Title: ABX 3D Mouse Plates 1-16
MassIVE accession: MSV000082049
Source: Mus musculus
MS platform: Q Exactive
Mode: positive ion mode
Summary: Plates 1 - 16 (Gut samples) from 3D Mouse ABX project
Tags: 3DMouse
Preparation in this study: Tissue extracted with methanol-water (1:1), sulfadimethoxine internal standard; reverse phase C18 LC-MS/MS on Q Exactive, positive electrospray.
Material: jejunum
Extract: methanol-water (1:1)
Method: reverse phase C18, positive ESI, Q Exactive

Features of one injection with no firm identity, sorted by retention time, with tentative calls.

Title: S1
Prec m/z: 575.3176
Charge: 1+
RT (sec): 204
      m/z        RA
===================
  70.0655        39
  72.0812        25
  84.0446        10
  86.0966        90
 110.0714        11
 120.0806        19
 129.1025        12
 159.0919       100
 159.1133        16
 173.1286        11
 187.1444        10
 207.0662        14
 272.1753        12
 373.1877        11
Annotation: Tentative composition C28H43N6O7+. This ion alone may not settle the call.
Assigned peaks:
- 70.0655: C4H8N+
- 72.0812: C4H10N+
- 84.0446: C4H6NO+
- 86.0966: C5H12N+
- 110.0714: C5H8N3+
- 120.0806: C8H10N+
- 159.0919: C10H11N2+
- 159.1133: C7H15N2O2+
- 173.1286: C8H17N2O2+
- 187.1444: C9H19N2O2+
- 272.1753: C16H22N3O+
- 373.1877: C19H25N4O4+

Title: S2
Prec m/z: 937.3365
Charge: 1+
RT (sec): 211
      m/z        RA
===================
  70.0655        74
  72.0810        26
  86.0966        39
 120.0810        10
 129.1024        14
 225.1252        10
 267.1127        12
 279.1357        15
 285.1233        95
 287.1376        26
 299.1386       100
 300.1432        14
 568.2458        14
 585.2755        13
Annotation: C45H53N4O18+; most likely C45H52N4O18 as [M+H]+. No structure assigned. Class: Tetrapyrroles and derivatives.
Candidates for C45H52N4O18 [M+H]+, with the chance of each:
- 0.30 Bilirubin diglucuronide, C=CC1=C(C)C(=Cc2[nH]c(Cc3[nH]c(C=C4NC(=O)C(C)=C4C=C)c(C)c3CCC(=O)OC3OC(C(=O)O)C(O)C(O)C3O)c(CCC(=O)OC3OC(C(=O)O)C(O)C(O)C3O)c2C)NC1=O
- 0.70 other
Assigned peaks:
- 70.0655: C4H8N+
- 72.0810: C4H10N+
- 86.0966: C5H12N+
- 120.0810: C8H10N+
- 267.1127: C16H15N2O2+
- 285.1233: C16H17N2O3+
- 287.1376: C13H21NO6+•
- 299.1386: C17H19N2O3+

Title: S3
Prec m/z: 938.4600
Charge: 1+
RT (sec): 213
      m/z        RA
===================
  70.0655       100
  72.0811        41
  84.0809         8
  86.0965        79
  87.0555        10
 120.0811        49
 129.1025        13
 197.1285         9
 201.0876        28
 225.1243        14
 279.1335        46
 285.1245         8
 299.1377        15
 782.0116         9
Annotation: Low-mass fragments fit 120.0811 C8H10N+, 87.0555 C3H7N2O+, 86.0965 C5H12N+, 84.0809 C5H10N+, 72.0811 C4H10N+, 70.0655 C4H8N+. Commonly read as 120.0811 (phenylalanine immonium), 86.0965 (leucine or isoleucine immonium), 70.0655 (proline immonium), though other structures fit.
